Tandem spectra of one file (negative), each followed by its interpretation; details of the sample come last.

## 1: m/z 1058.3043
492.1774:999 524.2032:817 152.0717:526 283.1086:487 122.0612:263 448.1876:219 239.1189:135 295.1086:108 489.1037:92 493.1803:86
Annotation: Small ions: 122.0612 C7H8NO-. No confident formula. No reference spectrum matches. CE 27.5.

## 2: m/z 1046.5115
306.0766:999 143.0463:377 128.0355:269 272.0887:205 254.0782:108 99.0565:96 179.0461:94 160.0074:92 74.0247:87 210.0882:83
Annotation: Small ions: 143.0463 C5H7N2O3-, 128.0355 C5H6NO3-, 99.0565 C4H7N2O-, 74.0247 C2H4NO2-. No confident formula. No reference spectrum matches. CE 27.5.

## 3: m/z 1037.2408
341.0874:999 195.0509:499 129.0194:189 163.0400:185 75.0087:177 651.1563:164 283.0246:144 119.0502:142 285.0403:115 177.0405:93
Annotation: Small ions: 119.0502 C8H7O-, 75.0087 C2H3O3-. No confident formula. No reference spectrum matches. CE 27.5.

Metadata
Organism listed for the study: Sedum alfredii
Acquired on: Q Exactive
Title: Reference metabolome of Sedum alfredii, several tissues, redundant spectra removed
